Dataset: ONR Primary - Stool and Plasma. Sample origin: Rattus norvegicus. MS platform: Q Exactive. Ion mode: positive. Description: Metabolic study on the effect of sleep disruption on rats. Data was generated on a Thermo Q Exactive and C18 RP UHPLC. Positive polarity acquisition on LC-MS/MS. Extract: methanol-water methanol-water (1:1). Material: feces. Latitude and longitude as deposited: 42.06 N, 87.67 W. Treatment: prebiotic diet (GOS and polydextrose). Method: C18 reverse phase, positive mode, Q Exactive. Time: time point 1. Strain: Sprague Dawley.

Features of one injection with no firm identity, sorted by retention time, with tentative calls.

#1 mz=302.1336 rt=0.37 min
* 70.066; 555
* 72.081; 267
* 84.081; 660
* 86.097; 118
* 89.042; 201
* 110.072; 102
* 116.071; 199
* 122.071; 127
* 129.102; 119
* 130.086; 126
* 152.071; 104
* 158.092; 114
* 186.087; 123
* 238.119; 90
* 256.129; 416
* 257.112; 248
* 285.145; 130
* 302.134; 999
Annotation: Likely formula C12H19N3O6 ([M+H]+, ion C12H20N3O6+). (p = 0.79).
Peak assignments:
- 70.066 C4H8N+
- 72.081 C4H10N+
- 84.081 C5H10N+
- 86.097 C5H12N+
- 110.072 C5H8N3+
- 116.071 C5H10NO2+
- 122.071 C6H8N3+
- 129.102 C6H13N2O+
- 130.086 C6H12NO2+
- 152.071 C8H10NO2+
- 158.092 C6H12N3O2+
- 186.087 C7H12N3O3+
- 238.119 C11H16N3O3+ (loss of CH2O2 + H2O)
- 256.129 C11H18N3O4+ (loss of CH2O2)
- 302.134 C12H20N3O6+ (precursor)
Ranked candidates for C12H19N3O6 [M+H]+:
- Glypromate, NCC(=O)N1CCCC1C(=O)NC(CCC(=O)O)C(=O)O: 0.40
- Pro-Asp-Ala, CC(NC(=O)C(CC(=O)O)NC(=O)C1CCCN1)C(=O)O: 0.04
- none of these: 0.56

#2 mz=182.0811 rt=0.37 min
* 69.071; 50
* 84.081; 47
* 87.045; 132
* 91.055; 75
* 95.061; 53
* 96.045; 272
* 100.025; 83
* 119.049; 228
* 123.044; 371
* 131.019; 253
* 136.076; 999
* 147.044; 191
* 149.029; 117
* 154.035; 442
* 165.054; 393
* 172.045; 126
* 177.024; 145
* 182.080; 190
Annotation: Likely Tyrosine, NC(Cc1ccc(O)cc1)C(=O)O (C9H11NO3, [M+H]+). (p = 0.81).
Peak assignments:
- 69.071 C5H9+
- 84.081 C5H10N+ (loss of C4H2O3)
- 87.045 C4H7O2+ (loss of C5H5NO)
- 91.055 C7H7+ benzyl/tropylium
- 96.045 C5H6NO+ (loss of C4H6O2)
- 119.049 C8H7O+ (loss of CH5NO2)
- 123.044 C7H7O2+ (loss of C2H5NO)
- 136.076 C8H10NO+ tyrosine immonium
- 147.044 C9H7O2+ (loss of H2O + NH3)
- 165.054 C9H9O3+ (loss of NH3)
- 182.080 C9H12NO3+ (precursor)
Ranked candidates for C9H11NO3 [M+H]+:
- Tyrosine, NC(Cc1ccc(O)cc1)C(=O)O: 0.81
- none of these: 0.19

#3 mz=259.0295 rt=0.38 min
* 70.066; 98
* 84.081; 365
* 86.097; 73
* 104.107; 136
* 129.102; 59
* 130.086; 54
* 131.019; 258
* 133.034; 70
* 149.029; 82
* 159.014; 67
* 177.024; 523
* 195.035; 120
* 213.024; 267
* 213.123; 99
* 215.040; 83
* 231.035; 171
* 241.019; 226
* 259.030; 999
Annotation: Formula candidates: C10H12ClN2O2S+ (score 0.83, explains 69%); C9H12N2O3PS+ (score 0.17, explains 73%). Top candidate: [M+H]+ of C10H11ClN2O2S. Under C10H12ClN2O2S+: main product ions: 241.019 C10H10ClN2OS+, 231.035 C9H12ClN2OS+, 213.024 C9H10ClN2S+, 177.024 C6H10ClN2S+, 84.081 C5H10N+, 70.066 C4H8N+. Mass differences fit H2O to 241.019, CO to 231.035, CO2 to 215.040, CH2O2 to 213.024.

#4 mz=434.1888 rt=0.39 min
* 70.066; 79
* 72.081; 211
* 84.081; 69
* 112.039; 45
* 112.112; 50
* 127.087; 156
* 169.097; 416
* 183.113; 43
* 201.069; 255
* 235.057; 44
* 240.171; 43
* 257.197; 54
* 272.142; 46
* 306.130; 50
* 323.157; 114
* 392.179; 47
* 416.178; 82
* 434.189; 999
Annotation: Likely formula C17H31N5O4S2 ([M+H]+, ion C17H32N5O4S2+). (p = 0.87).
Peak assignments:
- 70.066 C4H8N+
- 72.081 C4H10N+
- 84.081 C5H10N+
- 112.039 C5H6NO2+
- 112.112 C7H14N+
- 127.087 C6H11N2O+
- 169.097 C8H13N2O2+
- 183.113 C9H15N2O2+
- 201.069 C8H13N2O2S+
- 235.057 C8H15N2O2S2+
- 240.171 C12H22N3O2+
- 257.197 C12H25N4O2+
- 272.142 C12H22N3O2S+
- 306.130 C12H24N3O2S2+
- 323.157 C12H27N4O2S2+
- 392.179 C15H30N5O3S2+ (loss of C2H2O)
- 416.178 C17H30N5O3S2+ (loss of H2O)
- 434.189 C17H32N5O4S2+ (precursor)

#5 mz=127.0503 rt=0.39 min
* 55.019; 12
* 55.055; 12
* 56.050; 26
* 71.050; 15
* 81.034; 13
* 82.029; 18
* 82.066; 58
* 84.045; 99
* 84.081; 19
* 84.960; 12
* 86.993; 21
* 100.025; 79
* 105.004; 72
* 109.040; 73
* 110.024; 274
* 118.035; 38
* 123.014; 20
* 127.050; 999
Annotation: Likely Thymine, Cc1cnc(O)nc1O (C5H6N2O2, [M+H]+). (p = 0.87).
Peak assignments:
- 55.019 C3H3O+ (loss of C2H4N2O)
- 55.055 C4H7+ (loss of CN2O2)
- 56.050 C3H6N+ (loss of C2HNO2)
- 71.050 C4H7O+ (loss of CN2O)
- 82.029 C4H4NO+ (loss of CH3NO)
- 84.045 C4H6NO+ (loss of HNCO)
- 109.040 C5H5N2O+ (loss of H2O)
- 110.024 C5H4NO2+ (loss of NH3)
- 127.050 C5H7N2O2+ (precursor)
Ranked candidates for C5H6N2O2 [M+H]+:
- Thymine, Cc1cnc(O)nc1O: 0.87
- none of these: 0.13

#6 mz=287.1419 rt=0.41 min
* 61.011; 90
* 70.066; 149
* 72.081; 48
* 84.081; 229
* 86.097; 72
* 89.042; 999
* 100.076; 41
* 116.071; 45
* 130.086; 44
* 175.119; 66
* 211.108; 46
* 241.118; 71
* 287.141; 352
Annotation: Tentative composition C13H23N2O3S+. (p = 0.66).
Peak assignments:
- 61.011 C2H5S+
- 70.066 C4H8N+
- 72.081 C4H10N+
- 84.081 C5H10N+
- 86.097 C5H12N+
- 89.042 C4H9S+
- 100.076 C5H10NO+
- 116.071 C5H10NO2+
- 130.086 C6H12NO2+
- 211.108 C10H15N2O3+ (loss of C3H8S)
- 287.141 C13H23N2O3S+ (precursor)

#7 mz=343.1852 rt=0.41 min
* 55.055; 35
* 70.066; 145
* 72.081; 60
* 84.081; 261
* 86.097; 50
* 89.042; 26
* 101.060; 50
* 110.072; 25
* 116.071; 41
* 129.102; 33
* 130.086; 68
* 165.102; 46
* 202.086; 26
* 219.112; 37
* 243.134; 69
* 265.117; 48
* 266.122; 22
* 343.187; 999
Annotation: Formula candidates: C16H27N2O6+ (score 0.77, explains 69%). Top candidate: [M+H]+ of C16H26N2O6. Under C16H27N2O6+: assigned ions: 243.134 C11H19N2O4+, 165.102 C9H13N2O+, 130.086 C6H12NO2+, 129.102 C6H13N2O+, 116.071 C5H10NO2+, 101.060 C5H9O2+, 86.097 C5H12N+, 84.081 C5H10N+, 72.081 C4H10N+, 70.066 C4H8N+, 55.055 C4H7+.

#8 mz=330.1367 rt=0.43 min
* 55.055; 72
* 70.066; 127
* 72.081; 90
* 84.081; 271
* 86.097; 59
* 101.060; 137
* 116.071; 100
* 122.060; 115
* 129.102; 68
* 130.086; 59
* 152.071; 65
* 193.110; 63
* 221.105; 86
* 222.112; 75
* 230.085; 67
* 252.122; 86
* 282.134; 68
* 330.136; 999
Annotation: Formula candidates: C15H24NO5S+ (score 0.34, explains 87%). Mass differences fit CH4S to 282.134. Small ions: 129.102 C6H13N2O+, 122.060 C7H8NO+, 116.071 C5H10NO2+, 101.060 C5H9O2+, 86.097 C5H12N+, 84.081 C5H10N+, 72.081 C4H10N+, 70.066 C4H8N+, 55.055 C4H7+. Often a marker: 86.097 (leucine or isoleucine immonium), 84.081 (lysine or pipecolate immonium), 70.066 (proline immonium); isomers are possible.

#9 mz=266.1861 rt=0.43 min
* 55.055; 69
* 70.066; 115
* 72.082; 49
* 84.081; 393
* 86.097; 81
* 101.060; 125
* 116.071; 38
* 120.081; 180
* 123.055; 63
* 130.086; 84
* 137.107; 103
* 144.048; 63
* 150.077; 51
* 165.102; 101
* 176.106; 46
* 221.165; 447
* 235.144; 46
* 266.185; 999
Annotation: Tentative composition C14H24N3O2+. This ion alone may not settle the call. (p = 0.52).
Peak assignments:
- 55.055 C4H7+
- 70.066 C4H8N+
- 72.082 C4H10N+
- 84.081 C5H10N+
- 86.097 C5H12N+
- 101.060 C5H9O2+
- 116.071 C5H10NO2+
- 120.081 C8H10N+
- 123.055 C6H7N2O+
- 130.086 C6H12NO2+
- 137.107 C8H13N2+
- 165.102 C9H13N2O+
- 176.106 C11H14NO+ (loss of C3H10N2O)
- 221.165 C13H21N2O+ (loss of CH3NO)
- 235.144 C13H19N2O2+ (loss of CH5N)
- 266.185 C14H24N3O2+ (precursor)

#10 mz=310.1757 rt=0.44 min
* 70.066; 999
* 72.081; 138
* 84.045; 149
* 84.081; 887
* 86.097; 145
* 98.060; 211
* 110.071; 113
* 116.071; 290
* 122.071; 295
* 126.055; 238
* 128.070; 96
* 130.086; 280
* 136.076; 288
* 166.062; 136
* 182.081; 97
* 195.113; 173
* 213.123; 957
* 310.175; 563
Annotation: Tentatively Pro-Pro-Pro, O=C(O)C1CCCN1C(=O)C1CCCN1C(=O)C1CCCN1 or a related isomer (C15H23N3O4, [M+H]+). Likely class: Polypeptides. (p = 0.69).
Peak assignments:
- 70.066 C4H8N+
- 72.081 C4H10N+
- 84.045 C4H6NO+
- 84.081 C5H10N+
- 86.097 C5H12N+
- 98.060 C5H8NO+
- 110.071 C5H8N3+
- 116.071 C5H10NO2+
- 122.071 C6H8N3+
- 126.055 C6H8NO2+
- 128.070 C6H10NO2+
- 130.086 C6H12NO2+
- 136.076 C8H10NO+
- 166.062 C7H8N3O2+
- 182.081 C9H12NO3+
- 195.113 C10H15N2O2+
- 213.123 C10H17N2O3+ (loss of C5H7NO)
- 310.175 C15H24N3O4+ (precursor)
Ranked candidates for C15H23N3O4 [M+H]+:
- Pro-Pro-Pro, O=C(O)C1CCCN1C(=O)C1CCCN1C(=O)C1CCCN1: 0.69
- none of these: 0.31

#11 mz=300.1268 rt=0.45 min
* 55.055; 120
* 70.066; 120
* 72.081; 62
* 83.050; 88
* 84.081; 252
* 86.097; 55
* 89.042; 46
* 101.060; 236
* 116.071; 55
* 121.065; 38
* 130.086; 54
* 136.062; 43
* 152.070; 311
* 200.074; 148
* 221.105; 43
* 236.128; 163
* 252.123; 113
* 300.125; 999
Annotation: Formula candidates: C14H22NO4S+ (score 0.41, explains 90%). Small ions: 136.062 C5H6N5+, 130.086 C6H12NO2+, 121.065 C8H9O+, 116.071 C5H10NO2+, 101.060 C5H9O2+, 86.097 C5H12N+, 84.081 C5H10N+, 83.050 C5H7O+, 72.081 C4H10N+, 70.066 C4H8N+, 55.055 C4H7+. Often a marker: 86.097 (leucine or isoleucine immonium), 84.081 (lysine or pipecolate immonium), 70.066 (proline immonium); isomers are possible.

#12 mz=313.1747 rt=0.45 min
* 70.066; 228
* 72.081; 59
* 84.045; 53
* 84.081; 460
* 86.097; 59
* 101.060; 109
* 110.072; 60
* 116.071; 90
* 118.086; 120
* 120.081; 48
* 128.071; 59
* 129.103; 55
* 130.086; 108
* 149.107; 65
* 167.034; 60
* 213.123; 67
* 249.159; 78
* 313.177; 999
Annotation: Formula candidates: C15H25N2O5+ (score 0.77, explains 91%). Top candidate: [M+H]+ of C15H24N2O5. Under C15H25N2O5+: main product ions: 213.123 C10H17N2O3+, 167.034 C8H7O4+, 149.107 C9H13N2+, 130.086 C6H12NO2+, 129.103 C6H13N2O+, 128.071 C6H10NO2+, 120.081 C8H10N+, 118.086 C5H12NO2+, 116.071 C5H10NO2+, 101.060 C5H9O2+, 86.097 C5H12N+, 84.081 C5H10N+, 84.045 C4H6NO+, 72.081 C4H10N+, 70.066 C4H8N+. Mass differences fit CH2O2 + H2O to 249.159.

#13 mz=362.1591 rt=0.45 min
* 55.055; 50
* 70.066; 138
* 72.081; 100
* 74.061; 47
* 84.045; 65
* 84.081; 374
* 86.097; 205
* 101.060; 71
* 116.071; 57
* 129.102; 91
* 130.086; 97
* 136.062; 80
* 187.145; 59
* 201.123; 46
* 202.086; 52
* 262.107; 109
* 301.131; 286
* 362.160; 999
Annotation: Tentative composition C19H24NO6+. A better scan would help confirm this. (p = 0.75).
Peak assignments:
- 55.055 C4H7+
- 70.066 C4H8N+
- 72.081 C4H10N+
- 74.061 C3H8NO+
- 84.045 C4H6NO+
- 84.081 C5H10N+
- 86.097 C5H12N+
- 101.060 C5H9O2+
- 116.071 C5H10NO2+
- 130.086 C6H12NO2+
- 202.086 C12H12NO2+
- 262.107 C14H16NO4+
- 301.131 C17H19NO4+•
- 362.160 C19H24NO6+ (precursor)

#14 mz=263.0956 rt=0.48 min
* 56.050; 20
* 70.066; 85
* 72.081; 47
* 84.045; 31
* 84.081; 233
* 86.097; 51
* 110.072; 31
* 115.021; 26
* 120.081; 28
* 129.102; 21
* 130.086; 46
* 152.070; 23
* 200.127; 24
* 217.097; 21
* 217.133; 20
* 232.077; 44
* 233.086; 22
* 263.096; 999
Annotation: Likely Thiochrome, CC1=C(CCO)SC2=Nc3nc(C)ncc3CN21 (C12H14N4OS, [M+H]+). A better scan would help confirm this. (p = 0.86).
Peak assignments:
- 56.050 C3H6N+
- 70.066 C4H8N+
- 72.081 C4H10N+
- 84.045 C4H6NO+
- 84.081 C5H10N+
- 110.072 C5H8N3+
- 115.021 C5H7OS+
- 120.081 C8H10N+
- 232.077 C11H12N4S+•
- 233.086 C11H13N4S+ (loss of CH2O)
- 263.096 C12H15N4OS+ (precursor)
Ranked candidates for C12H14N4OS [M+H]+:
- Thiochrome, CC1=C(CCO)SC2=Nc3nc(C)ncc3CN21: 0.86
- none of these: 0.14

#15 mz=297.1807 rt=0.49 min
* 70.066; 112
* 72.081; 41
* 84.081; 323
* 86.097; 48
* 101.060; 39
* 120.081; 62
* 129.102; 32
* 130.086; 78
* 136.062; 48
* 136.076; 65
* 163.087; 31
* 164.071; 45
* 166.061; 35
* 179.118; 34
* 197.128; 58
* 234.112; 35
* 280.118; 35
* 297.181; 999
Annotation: Formula candidates: C15H25N2O4+ (score 0.42, explains 80%). Small ions: 136.076 C8H10NO+, 129.102 C6H13N2O+, 120.081 C8H10N+, 101.060 C5H9O2+, 86.097 C5H12N+, 84.081 C5H10N+, 72.081 C4H10N+, 70.066 C4H8N+. Often a marker: 136.076 (tyrosine immonium), 120.081 (phenylalanine immonium), 84.081 (lysine or pipecolate immonium); isomers are possible.

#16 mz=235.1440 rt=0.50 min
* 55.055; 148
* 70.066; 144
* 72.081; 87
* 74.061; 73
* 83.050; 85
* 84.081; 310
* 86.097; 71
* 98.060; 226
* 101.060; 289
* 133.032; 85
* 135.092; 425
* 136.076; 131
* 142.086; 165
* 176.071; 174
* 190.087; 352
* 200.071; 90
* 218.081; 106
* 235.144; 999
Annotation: Tentative composition C13H19N2O2+. This ion alone may not settle the call. (p = 0.89).
Peak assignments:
- 55.055 C4H7+
- 70.066 C4H8N+
- 72.081 C4H10N+
- 74.061 C3H8NO+
- 83.050 C5H7O+
- 84.081 C5H10N+
- 86.097 C5H12N+
- 98.060 C5H8NO+
- 101.060 C5H9O2+
- 135.092 C8H11N2+
- 136.076 C8H10NO+ (loss of C5H9NO)
- 142.086 C7H12NO2+ (loss of C6H7N)
- 176.071 C10H10NO2+ (loss of C3H9N)
- 190.087 C11H12NO2+ (loss of C2H7N)
- 235.144 C13H19N2O2+ (precursor)

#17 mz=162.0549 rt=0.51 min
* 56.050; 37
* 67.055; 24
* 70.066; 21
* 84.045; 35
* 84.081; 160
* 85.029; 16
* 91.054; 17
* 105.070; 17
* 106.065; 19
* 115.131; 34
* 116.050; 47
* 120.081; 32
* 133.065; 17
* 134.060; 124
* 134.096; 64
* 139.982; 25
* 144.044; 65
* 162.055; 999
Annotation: Likely formula C9H7NO2 ([M+H]+, ion C9H8NO2+).

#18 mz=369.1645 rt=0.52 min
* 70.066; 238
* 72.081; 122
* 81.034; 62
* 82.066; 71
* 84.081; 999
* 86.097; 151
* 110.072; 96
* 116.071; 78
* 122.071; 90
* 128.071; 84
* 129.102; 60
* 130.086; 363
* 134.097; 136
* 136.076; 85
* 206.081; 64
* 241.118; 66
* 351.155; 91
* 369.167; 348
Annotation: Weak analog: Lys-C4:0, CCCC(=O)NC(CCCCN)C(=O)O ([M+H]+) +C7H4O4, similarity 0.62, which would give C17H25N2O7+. Formula candidates: C17H25N2O7+ (score 0.82, explains 88%). Top candidate: [M+H]+ of C17H24N2O7. Under C17H25N2O7+: fragments: 351.155 C17H23N2O6+, 241.118 C11H17N2O4+, 206.081 C11H12NO3+, 136.076 C8H10NO+, 134.097 C9H12N+, 130.086 C6H12NO2+, 129.102 C6H13N2O+, 128.071 C6H10NO2+, 116.071 C5H10NO2+, 86.097 C5H12N+, 84.081 C5H10N+, 82.066 C5H8N+, 81.034 C5H5O+, 72.081 C4H10N+, 70.066 C4H8N+.

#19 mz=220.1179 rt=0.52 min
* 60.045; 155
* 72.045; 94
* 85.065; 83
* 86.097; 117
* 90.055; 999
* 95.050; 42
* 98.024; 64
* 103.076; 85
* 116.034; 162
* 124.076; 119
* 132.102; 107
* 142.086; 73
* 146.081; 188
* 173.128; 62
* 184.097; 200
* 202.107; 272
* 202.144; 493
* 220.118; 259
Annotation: Likely pantothenic acid, CC(C)(CO)C(O)C(=O)NCCC(=O)O (C9H17NO5, [M+H]+). (p = 0.84).
Peak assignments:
- 60.045 C2H6NO+
- 72.045 C3H6NO+
- 85.065 C5H9O+
- 86.097 C5H12N+
- 90.055 C3H8NO2+
- 95.050 C6H7O+
- 98.024 C4H4NO2+
- 103.076 C5H11O2+ from *C(O)C(C)(C)CO
- 116.034 C4H6NO3+ from *C(=O)NCCC(=O)O
- 124.076 C7H10NO+ (loss of C2H8O4)
- 132.102 C6H14NO2+ (loss of C3H4O3)
- 142.086 C7H12NO2+ (loss of C2H6O3)
- 146.081 C6H12NO3+ from *NC(=O)C(O)C(C)(C)CO
- 184.097 C9H14NO3+ (loss of 2 H2O)
- 202.107 C9H16NO4+ (loss of H2O)
- 220.118 C9H18NO5+ (precursor)
Ranked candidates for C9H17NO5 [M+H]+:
- pantothenic acid, CC(C)(CO)C(O)C(=O)NCCC(=O)O: 0.84
- none of these: 0.16

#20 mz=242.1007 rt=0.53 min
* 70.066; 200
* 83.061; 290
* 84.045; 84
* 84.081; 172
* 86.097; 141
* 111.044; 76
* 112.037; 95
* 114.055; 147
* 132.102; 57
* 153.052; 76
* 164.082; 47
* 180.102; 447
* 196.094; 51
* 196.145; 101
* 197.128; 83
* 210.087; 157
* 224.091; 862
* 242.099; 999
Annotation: Tentative composition C9H17NNaO5+. A better scan would help confirm this.

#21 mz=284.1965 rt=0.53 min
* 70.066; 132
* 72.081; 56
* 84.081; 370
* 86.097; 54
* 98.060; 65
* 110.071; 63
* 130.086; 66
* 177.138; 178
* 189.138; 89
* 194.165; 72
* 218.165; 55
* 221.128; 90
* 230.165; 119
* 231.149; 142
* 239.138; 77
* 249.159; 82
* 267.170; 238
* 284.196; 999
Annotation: Tentative composition C14H26N3O3+. A better scan would help confirm this. (p = 0.75).
Peak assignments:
- 70.066 C4H8N+
- 72.081 C4H10N+
- 84.081 C5H10N+
- 86.097 C5H12N+
- 98.060 C5H8NO+
- 110.071 C5H8N3+
- 130.086 C6H12NO2+
- 177.138 C11H17N2+
- 189.138 C12H17N2+ (loss of C2H9NO3)
- 194.165 C11H20N3+ (loss of C3H6O3)
- 218.165 C13H20N3+ (loss of CH6O3)
- 221.128 C12H17N2O2+ (loss of C2H9NO)
- 230.165 C14H20N3+ (loss of 3 H2O)
- 231.149 C14H19N2O+ (loss of 2 H2O + NH3)
- 239.138 C12H19N2O3+ (loss of C2H7N)
- 249.159 C14H21N2O2+ (loss of H2O + NH3)
- 267.170 C14H23N2O3+ (loss of NH3)
- 284.196 C14H26N3O3+ (precursor)

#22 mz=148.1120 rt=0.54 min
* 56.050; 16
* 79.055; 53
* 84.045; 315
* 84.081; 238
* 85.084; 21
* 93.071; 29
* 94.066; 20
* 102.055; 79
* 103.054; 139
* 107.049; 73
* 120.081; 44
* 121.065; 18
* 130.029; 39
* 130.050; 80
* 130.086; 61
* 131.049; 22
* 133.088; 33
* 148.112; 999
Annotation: Tentative composition C10H14N+. This ion alone may not settle the call.

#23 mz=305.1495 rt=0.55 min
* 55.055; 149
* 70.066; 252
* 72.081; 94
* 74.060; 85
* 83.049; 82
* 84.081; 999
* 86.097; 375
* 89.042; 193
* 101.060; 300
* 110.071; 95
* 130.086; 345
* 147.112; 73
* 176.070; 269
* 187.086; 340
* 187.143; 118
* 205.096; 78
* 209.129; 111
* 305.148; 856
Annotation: Formula candidates: C16H21N2O4+ (score 0.51, explains 77%). Top candidate: [M+H]+ of C16H20N2O4. Under C16H21N2O4+: fragments: 209.129 C11H17N2O2+, 187.086 C11H11N2O+, 176.070 C10H10NO2+, 147.112 C6H15N2O2+, 130.086 C6H12NO2+, 101.060 C5H9O2+, 86.097 C5H12N+, 84.081 C5H10N+, 83.049 C5H7O+, 74.060 C3H8NO+, 72.081 C4H10N+, 70.066 C4H8N+, 55.055 C4H7+.

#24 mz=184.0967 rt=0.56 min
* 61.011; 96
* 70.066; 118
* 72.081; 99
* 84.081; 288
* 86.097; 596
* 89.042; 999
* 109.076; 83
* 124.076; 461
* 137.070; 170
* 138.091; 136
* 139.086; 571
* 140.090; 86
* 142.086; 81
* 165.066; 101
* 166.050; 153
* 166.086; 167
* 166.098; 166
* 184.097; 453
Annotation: Tentative composition C9H14NO3+. May be an in-source fragment.

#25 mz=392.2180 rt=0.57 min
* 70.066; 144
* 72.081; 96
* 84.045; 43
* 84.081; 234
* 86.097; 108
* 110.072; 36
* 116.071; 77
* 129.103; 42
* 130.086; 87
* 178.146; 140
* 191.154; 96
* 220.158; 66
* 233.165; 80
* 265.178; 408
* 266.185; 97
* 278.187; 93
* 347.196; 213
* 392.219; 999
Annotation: Formula candidates: C20H30N3O5+ (score 0.48, explains 97%). Mass differences fit CH3NO to 347.196. Small ions: 130.086 C6H12NO2+, 129.103 C6H13N2O+, 116.071 C5H10NO2+, 110.072 C5H8N3+, 86.097 C5H12N+, 84.081 C5H10N+, 84.045 C4H6NO+, 72.081 C4H10N+, 70.066 C4H8N+. Often a marker: 86.097 (leucine or isoleucine immonium), 84.081 (lysine or pipecolate immonium), 70.066 (proline immonium); isomers are possible.
